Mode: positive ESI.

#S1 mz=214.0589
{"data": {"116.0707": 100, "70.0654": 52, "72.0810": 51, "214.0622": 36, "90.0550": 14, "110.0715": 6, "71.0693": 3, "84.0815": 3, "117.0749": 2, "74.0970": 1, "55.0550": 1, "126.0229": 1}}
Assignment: [M+K]+ of C6H13N3O3, probably Citrulline, NC(=O)NCCCC(N)C(=O)O. Observed at 0.3 min.
Peaks: m/z 70.0654 C4H8N+; m/z 72.0810 C4H10N+; m/z 90.0550 C3H8NO2+; m/z 110.0715 C5H8N3+; m/z 116.0707 C5H10NO2+ (piece *CCCC(N)C(=O)O)
Ranked candidates for C6H13N3O3 [M+K]+: Citrulline, NC(=O)NCCCC(N)C(=O)O, p=84%; not listed, p=16%

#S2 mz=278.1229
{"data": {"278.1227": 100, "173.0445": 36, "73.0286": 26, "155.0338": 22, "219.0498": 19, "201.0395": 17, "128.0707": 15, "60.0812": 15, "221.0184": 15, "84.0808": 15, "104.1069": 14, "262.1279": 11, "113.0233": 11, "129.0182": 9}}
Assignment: Ion formula probably C11H20NO7+. Observed at 0.3 min.
Peaks: m/z 60.0812 C3H10N+; m/z 73.0286 C3H5O2+; m/z 84.0808 C5H10N+; m/z 104.1069 C5H14NO+; m/z 113.0233 C5H5O3+; m/z 128.0707 C6H10NO2+; m/z 129.0182 C5H5O4+; m/z 173.0445 C7H9O5+; m/z 201.0395 C8H9O6+ (loss of C3H11NO); m/z 219.0498 C8H11O7+ (loss of C3H9N); m/z 278.1227 precursor
Ranked candidates for C11H20NO7 [M]+: C[N+](C)(C)CCOC(=O)CC(O)(CC(=O)O)C(=O)O, p=30%; C[N+](C)(C)CCOC(=O)C(O)(CC(=O)O)CC(=O)O, p=11%; C[N+](C)(C)CCOC(=O)CC(C(=O)O)C(O)C(=O)O, p=11%; C[N+](C)(C)CCOC(=O)C(O)C(CC(=O)O)C(=O)O, p=7%; not listed, p=41%

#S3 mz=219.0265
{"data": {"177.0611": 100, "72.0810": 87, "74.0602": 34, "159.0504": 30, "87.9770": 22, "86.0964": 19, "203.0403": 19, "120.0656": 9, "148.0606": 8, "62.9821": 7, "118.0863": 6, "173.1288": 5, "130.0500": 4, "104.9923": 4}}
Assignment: Small ions: 74.0602 C3H8NO+. Formula: undetermined. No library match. Observed at 0.3 min.

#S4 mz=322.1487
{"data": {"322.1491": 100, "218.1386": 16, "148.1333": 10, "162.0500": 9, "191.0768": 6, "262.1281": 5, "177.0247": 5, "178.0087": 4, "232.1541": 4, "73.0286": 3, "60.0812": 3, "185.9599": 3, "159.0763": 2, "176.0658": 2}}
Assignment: Ion formula probably C13H24NO8+. A better scan would help confirm this. Observed at 0.3 min.
Peaks: m/z 60.0812 C3H10N+; m/z 73.0286 C3H5O2+; m/z 148.1333 C7H18NO2+; m/z 218.1386 C10H20NO4+; m/z 232.1541 C11H22NO4+ (loss of C2H2O4); m/z 262.1281 C11H20NO6+ (loss of C2H4O2); m/z 322.1491 precursor

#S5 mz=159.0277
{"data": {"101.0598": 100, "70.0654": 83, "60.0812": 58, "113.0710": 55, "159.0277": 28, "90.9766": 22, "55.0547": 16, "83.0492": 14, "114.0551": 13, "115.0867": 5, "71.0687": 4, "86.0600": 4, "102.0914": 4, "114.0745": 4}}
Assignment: Small ions: 55.0547 C4H7+. Formula: undetermined. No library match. Observed at 0.3 min.

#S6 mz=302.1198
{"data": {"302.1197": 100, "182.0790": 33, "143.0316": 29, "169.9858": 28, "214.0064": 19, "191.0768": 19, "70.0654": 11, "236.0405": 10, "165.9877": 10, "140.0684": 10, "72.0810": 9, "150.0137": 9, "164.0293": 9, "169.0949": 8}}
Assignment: Ion formula probably C11H21NNaO7+. Observed at 0.3 min.
Peaks: m/z 70.0654 C4H8N+; m/z 72.0810 C4H10N+; m/z 140.0684 C5H11NNaO2+; m/z 143.0316 C4H8NaO4+; m/z 182.0790 C7H13NNaO3+; m/z 302.1197 precursor
Ranked candidates for C11H21NO7 [M+Na]+: CC(C)C(NC(C=O)C(O)C(O)C(O)CO)C(=O)O, p=19%; not listed, p=81%

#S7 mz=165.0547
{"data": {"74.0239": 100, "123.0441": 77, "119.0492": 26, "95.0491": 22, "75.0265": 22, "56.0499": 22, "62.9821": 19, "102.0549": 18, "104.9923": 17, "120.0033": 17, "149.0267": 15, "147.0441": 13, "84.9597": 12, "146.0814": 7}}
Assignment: The ion is C9H9O3+. Some main peaks are unassigned, so the spectrum may be mixed. Observed at 0.3 min.

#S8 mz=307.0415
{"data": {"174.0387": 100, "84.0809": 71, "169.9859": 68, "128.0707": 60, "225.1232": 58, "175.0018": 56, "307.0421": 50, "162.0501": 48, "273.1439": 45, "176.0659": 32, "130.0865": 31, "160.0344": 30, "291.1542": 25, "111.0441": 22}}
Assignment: Small ions: 84.0809 C5H10N+. Often a marker: 84.0809 (lysine or pipecolate immonium); isomers are possible. Formula: undetermined. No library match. Observed at 0.3 min.

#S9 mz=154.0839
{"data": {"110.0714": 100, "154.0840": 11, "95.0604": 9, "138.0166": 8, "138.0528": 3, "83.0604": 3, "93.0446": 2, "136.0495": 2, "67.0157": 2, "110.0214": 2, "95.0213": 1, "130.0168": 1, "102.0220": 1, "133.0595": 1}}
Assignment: Ion formula probably C6H13NNaO2+. This spectrum alone may not be enough to confirm it. Observed at 0.3 min.
Ranked candidates for C6H13NO2 [M+Na]+: Leucine, CC(C)CC(N)C(=O)O, p=19%; Isoleucine, CCC(C)C(N)C(=O)O, p=4%; not listed, p=77%

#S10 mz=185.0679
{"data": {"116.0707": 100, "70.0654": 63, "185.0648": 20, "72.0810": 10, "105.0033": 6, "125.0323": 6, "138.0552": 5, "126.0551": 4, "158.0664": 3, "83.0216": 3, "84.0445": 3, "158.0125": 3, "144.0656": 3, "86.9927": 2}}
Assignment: Ion formula probably C6H14KN2O2+. A better scan would help confirm this. Observed at 0.3 min.
Peaks: m/z 70.0654 C4H8N+; m/z 72.0810 C4H10N+; m/z 116.0707 C5H10NO2+ (loss of CH4KN)

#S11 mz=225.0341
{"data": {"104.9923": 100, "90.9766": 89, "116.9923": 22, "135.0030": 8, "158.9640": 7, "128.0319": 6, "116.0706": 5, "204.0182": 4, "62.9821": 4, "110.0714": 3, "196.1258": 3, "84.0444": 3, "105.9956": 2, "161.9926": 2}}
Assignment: Candidate ion formulas, none certain: C7H14O4PS+ (54% of fragment height). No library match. Observed at 0.4 min.

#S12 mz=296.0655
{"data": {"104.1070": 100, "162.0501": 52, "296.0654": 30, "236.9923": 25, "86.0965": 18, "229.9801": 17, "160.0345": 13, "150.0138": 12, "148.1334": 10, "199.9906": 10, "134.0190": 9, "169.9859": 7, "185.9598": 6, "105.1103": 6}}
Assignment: [M+K]+ of C8H20NO6P, probably Glycero-3-phosphocholine, C[N+](C)(C)CCOP(=O)([O-])OCC(O)CO. Observed at 0.4 min.
Peaks: m/z 86.0965 C5H12N+; m/z 104.1070 C5H14NO+ choline; m/z 148.1334 C7H18NO2+; m/z 236.9923 C5H11KO6P+ (piece *CCOP(=O)([O-])OCC(O)CO); m/z 296.0654 precursor
Ranked candidates for C8H20NO6P [M+K]+: Glycero-3-phosphocholine, C[N+](C)(C)CCOP(=O)([O-])OCC(O)CO, p=78%; not listed, p=22%

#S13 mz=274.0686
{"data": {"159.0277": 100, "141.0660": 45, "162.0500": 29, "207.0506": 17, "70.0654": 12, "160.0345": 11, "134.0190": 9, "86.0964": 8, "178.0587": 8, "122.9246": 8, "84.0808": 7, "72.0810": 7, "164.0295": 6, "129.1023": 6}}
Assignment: Small ions: 86.0964 C5H12N+, 84.0808 C5H10N+, 72.0810 C4H10N+, 70.0654 C4H8N+. Formula: undetermined. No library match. Observed at 0.4 min.

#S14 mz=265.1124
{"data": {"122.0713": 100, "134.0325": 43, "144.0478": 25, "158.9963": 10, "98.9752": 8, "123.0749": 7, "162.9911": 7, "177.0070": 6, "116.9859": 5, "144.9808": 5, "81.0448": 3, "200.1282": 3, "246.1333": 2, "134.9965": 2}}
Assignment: The ion is C12H17N4OS+. A better scan would help confirm this. Observed at 0.4 min.
Peaks: m/z 122.0713 C6H8N3+; m/z 144.0478 C6H10NOS+

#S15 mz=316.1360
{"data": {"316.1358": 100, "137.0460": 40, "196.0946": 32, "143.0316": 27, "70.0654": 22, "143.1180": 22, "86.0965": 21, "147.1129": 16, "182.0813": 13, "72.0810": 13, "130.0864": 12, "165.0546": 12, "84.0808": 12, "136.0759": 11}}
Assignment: Tentatively CC(C)CC(NC(C=O)C(O)C(O)C(O)CO)C(=O)O or a related isomer (C12H23NO7, [M+Na]+). Observed at 0.4 min.
Peaks: m/z 70.0654 C4H8N+; m/z 72.0810 C4H10N+; m/z 84.0808 C5H10N+; m/z 86.0965 C5H12N+; m/z 130.0864 C6H12NO2+; m/z 136.0759 C8H10NO+; m/z 143.0316 C4H8NaO4+; m/z 165.0546 C9H9O3+; m/z 182.0813 C9H12NO3+; m/z 196.0946 C8H15NNaO3+; m/z 316.1358 precursor
Ranked candidates for C12H23NO7 [M+Na]+: CC(C)CC(NC(C=O)C(O)C(O)C(O)CO)C(=O)O, p=30%; CCC(C)C(NC(C=O)C(O)C(O)C(O)CO)C(=O)O (in silico), p=5%; not listed, p=65%

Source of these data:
Sample origin: Mus musculus
MS platform: Q-Exactive
Preparation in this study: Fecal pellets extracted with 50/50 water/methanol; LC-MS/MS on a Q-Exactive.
Treatment: room air control
Dose: 8 weeks
Genotype: LDLR knockout
Medium: high-fat diet
Extract: 50/50 water/methanol
Latitude and longitude as deposited: 32.84 N, 117.26 W
Setting: On counter
Cage: 3
Time: collection 14
Material: feces
Data set: Mouse Fecal Metabolites
